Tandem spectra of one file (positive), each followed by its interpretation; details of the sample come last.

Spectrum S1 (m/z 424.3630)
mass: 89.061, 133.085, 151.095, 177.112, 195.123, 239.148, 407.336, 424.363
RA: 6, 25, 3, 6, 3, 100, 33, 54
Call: Precursor loses NH3 to 407.336. Likely Laureth-5, CCCCCCCCCCCCOCCOCCOCCOCCOCCO or a close isomer (C22H46O6, [M+NH4]+). Class: Organooxygen compounds. Confidence 0.78. tR 1.7 min.
Chance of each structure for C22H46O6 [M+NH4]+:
0.78 Laureth-5, CCCCCCCCCCCCOCCOCCOCCOCCOCCO
0.04 CCCCCCCCCCC(C)OCCOCCOCCOCCOCCO
0.18 something else

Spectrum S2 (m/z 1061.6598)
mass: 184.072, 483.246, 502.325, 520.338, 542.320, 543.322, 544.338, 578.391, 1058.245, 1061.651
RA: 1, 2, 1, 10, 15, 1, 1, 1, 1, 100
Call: Best ion formula, uncertain: C52H100N2NaO14P2+. tR 1.4 min.

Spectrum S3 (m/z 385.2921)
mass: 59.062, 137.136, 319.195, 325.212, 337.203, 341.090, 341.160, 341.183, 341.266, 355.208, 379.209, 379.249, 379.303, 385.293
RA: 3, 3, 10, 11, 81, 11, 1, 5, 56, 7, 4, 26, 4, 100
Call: Ion formula C20H42NaO5+; adduct and structure open. Another ion of the same compound would help confirm this. tR 1.9 min.

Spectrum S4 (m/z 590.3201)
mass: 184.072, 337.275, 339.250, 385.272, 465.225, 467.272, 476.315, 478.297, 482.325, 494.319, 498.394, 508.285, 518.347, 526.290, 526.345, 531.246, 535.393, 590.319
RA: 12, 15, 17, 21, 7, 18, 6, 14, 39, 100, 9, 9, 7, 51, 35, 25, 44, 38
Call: Precursor loses C3H9N to 531.246. Best ion formula, uncertain: C30H50NNaO7P+. Confidence 0.56. tR 1.3 min.

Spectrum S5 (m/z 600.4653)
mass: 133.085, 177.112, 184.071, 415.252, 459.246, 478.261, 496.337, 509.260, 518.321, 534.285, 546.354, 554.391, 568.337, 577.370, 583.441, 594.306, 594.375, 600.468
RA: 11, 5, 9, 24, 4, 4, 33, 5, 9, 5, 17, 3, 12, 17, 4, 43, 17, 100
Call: Ion formula C30H66NO10+; adduct and structure open. Much of the strong signal is not assigned to this ion. tR 1.7 min.

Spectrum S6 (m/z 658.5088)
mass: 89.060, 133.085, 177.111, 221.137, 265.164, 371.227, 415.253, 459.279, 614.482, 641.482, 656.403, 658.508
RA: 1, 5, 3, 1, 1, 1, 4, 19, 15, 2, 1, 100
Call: Precursor loses NH3 to 641.482. Best ion formula, uncertain: C33H72NO11+. This scan alone may not settle the call. Confidence 0.68. tR 1.8 min.
Chance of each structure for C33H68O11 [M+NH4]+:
0.18 CCCCCCCCCCCC(C)OCCOCCOCCOCCOCCOCCOCCOCCOCCOCCO
0.07 C13-Alcohol-10-ethoxylate, CCCCCCCCCCCCCOCCOCCOCCOCCOCCOCCOCCOCCOCCOCCO
0.75 something else

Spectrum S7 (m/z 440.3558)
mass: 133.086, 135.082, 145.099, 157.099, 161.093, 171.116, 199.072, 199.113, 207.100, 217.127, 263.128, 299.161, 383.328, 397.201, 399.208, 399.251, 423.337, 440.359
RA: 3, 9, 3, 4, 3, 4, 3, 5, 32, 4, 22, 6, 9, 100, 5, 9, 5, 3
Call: Ion formula C22H50NO7+; adduct and structure open. This scan alone may not settle the call. Much of the strong signal is not assigned to this ion. tR 1.2 min.

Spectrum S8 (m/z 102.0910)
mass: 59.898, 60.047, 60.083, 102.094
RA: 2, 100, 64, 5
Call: Best ion formula, uncertain: C5H12NO+. Much of the strong signal is not assigned to this ion. tR 1.2 min.

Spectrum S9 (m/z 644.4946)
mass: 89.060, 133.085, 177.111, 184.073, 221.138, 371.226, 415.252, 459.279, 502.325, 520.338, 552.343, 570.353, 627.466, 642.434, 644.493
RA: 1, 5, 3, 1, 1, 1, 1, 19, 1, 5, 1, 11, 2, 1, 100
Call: Precursor loses NH3 to 627.466. C32H70NO11+; most likely C32H66O11 as [M+NH4]+. No structure assigned. Class: Organooxygen compounds. Confidence 0.83. tR 1.5 min.
Chance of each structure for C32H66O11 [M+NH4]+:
0.30 CCCCCCCCCCCCOCCOCCOCCOCCOCCOCCOCCOCCOCCOCCO
0.03 CCCCCCCCCCC(C)OCCOCCOCCOCCOCCOCCOCCOCCOCCOCCO (in silico)
0.03 CC(C)CC(C)CC(CC(C)C)OCCOCCOCCOCCOCCOCCOCCOCCOCCOCCO
0.64 something else

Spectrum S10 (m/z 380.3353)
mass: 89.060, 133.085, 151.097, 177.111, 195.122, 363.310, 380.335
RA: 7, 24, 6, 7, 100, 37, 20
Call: Precursor loses NH3 to 363.310. Likely 3,6,9,12-Tetraoxatetracosan-1-ol, CCCCCCCCCCCCOCCOCCOCCOCCO or a close isomer (C20H42O5, [M+NH4]+). Class: Organooxygen compounds. Confidence 0.79. tR 1.7 min.
Chance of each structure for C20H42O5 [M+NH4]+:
0.79 3,6,9,12-Tetraoxatetracosan-1-ol, CCCCCCCCCCCCOCCOCCOCCOCCO
0.04 2-[2-[2-[2-(3-methylundecoxy)ethoxy]ethoxy]ethoxy]ethanol, CCCCCCCCC(C)CCOCCOCCOCCOCCO
0.17 something else

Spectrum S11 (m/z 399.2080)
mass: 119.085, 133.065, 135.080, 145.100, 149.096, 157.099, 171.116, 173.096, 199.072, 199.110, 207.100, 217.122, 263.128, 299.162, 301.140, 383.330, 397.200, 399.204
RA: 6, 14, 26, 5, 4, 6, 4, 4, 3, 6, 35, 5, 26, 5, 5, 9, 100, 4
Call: Fragments with one fitting formula: 145.100 C11H13+, 119.085 C9H11+. tR 1.2 min.

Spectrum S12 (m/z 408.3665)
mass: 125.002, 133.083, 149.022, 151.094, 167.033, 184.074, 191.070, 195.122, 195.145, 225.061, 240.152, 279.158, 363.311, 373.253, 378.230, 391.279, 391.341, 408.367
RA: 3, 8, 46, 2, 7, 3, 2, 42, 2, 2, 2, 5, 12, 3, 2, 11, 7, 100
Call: Precursor loses NH3 to 391.341, C2H7N to 363.311. Best ion formula, uncertain: C22H50NO5+. This scan alone may not settle the call. tR 1.8 min.

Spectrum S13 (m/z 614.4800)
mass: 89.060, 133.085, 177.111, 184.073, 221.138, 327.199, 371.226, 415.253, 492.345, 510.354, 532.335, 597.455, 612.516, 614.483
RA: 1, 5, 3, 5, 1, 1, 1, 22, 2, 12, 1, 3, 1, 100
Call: Precursor loses NH3 to 597.455. C31H68NO10+; most likely C31H64O10 as [M+NH4]+. No structure assigned. Confidence 0.80. tR 2.0 min.
Chance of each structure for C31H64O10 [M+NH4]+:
0.05 CCCCCCCCCCCCCOCCOCCOCCOCCOCCOCCOCCOCCOCCO
0.05 CCCCCCCC(CCCCC)OCCOCCOCCOCCOCCOCCOCCOCCOCCO
0.03 CCCCCCCCCCCC(C)OCCOCCOCCOCCOCCOCCOCCOCCOCCO (in silico)
0.87 something else

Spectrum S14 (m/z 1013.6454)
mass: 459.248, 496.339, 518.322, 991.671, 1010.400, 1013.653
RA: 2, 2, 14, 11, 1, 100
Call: Best ion formula, uncertain: C48H100N2NaO14P2+. Confidence 0.75. tR 1.7 min.

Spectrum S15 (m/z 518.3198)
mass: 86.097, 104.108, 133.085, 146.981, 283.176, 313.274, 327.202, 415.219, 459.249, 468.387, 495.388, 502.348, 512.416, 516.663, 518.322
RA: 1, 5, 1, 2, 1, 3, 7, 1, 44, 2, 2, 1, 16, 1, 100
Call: Precursor loses C3H9N to 459.249. Probably LPC 16:0, C24H50NO7P, as [M+Na]+. Confidence 0.74. tR 1.7 min.

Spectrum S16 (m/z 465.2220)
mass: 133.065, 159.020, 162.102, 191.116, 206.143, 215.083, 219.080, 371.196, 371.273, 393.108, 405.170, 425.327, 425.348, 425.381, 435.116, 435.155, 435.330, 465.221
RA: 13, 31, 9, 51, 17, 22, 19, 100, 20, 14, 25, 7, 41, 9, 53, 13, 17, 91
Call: Best ion formula, uncertain: C26H34NaO6+. This scan alone may not settle the call. tR 1.3 min.

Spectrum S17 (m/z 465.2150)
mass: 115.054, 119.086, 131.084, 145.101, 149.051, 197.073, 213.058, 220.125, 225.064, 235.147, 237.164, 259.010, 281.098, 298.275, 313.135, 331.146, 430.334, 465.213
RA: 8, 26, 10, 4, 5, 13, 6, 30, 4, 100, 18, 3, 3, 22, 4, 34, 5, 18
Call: Fragments with one fitting formula: 119.086 C9H11+, 115.054 C9H7+. tR 1.9 min.

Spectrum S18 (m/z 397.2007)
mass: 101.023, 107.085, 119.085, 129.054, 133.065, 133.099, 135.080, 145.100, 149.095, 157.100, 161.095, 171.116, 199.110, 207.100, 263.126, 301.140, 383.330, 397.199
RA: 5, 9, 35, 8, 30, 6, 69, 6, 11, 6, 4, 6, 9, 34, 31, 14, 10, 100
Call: Best ion formula, uncertain: C24H29O5+. Confidence 0.58. tR 1.2 min.
Chance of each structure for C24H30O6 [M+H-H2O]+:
0.10 Dimethyldibenzylidene sorbitol, Cc1ccc(C2OC3COC(c4ccc(C)c(C)c4)OC3C(C(O)CO)O2)cc1C
0.03 Cc1cc(C)cc(C2OC3COC(c4cc(C)cc(C)c4)OC3C(C(O)CO)O2)c1
0.87 something else

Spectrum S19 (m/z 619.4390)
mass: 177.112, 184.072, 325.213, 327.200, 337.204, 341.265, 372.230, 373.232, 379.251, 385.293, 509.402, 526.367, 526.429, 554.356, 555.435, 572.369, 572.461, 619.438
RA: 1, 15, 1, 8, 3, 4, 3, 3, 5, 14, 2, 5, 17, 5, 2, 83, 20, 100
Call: Best ion formula, uncertain: C31H64NaO10+. Another ion of the same compound would help confirm this. tR 1.9 min.

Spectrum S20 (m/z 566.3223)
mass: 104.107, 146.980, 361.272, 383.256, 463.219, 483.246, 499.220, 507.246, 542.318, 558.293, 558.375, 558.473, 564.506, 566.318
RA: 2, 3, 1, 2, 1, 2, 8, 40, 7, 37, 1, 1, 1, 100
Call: C28H50NNaO7P+; most likely C28H50NO7P as [M+Na]+. No structure assigned. tR 1.3 min.

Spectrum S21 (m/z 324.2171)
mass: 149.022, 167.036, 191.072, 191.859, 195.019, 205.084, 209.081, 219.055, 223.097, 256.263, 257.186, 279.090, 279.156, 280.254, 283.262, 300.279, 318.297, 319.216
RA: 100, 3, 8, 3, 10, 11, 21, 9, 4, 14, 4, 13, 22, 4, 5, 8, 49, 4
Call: Best ion formula, uncertain: C18H30NO4+. Much of the strong signal is not assigned to this ion. tR 1.2 min.

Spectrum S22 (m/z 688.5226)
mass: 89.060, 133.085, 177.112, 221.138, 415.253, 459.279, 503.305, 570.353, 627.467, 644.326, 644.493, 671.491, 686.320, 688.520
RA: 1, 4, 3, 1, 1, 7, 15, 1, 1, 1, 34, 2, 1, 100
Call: Best ion formula, uncertain: C34H74NO12+. This scan alone may not settle the call. tR 1.5 min.

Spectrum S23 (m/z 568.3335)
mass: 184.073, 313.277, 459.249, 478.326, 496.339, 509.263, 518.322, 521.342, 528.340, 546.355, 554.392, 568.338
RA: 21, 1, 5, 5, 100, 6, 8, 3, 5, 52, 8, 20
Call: C28H52NNaO7P+; most likely C28H52NO7P as [M+Na]+. No structure assigned. Class: Glycerophospholipids. This scan alone may not settle the call. Confidence 0.75. tR 1.7 min.

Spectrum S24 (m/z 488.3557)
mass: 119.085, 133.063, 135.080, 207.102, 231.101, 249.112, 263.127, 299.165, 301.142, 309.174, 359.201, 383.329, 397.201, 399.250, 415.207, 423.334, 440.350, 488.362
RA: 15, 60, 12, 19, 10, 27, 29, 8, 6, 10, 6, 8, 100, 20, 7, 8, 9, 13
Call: Best ion formula, uncertain: C26H50NO7+. This spectrum alone may not be enough to confirm it. Confidence 0.58. tR 1.2 min.
Chance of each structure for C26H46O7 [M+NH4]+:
0.40 CC(C)(C)CC(C)(C)c1ccc(OCCOCCOCCOCCOCCOCCO)cc1
0.60 something else

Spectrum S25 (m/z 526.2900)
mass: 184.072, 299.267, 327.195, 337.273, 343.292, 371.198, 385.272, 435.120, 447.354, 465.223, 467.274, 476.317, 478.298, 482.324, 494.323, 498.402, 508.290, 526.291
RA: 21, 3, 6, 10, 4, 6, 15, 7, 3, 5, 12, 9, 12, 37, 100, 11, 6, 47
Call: Precursor loses C2H8NO4P to 385.272. Best ion formula, uncertain: C27H45NO7P+. Much of the strong signal is not assigned to this ion. tR 1.3 min.

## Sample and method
Source: Homo sapiens
Study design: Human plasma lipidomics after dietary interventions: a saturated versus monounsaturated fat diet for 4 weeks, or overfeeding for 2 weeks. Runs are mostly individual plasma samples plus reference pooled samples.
Run details: material: plasma
Title: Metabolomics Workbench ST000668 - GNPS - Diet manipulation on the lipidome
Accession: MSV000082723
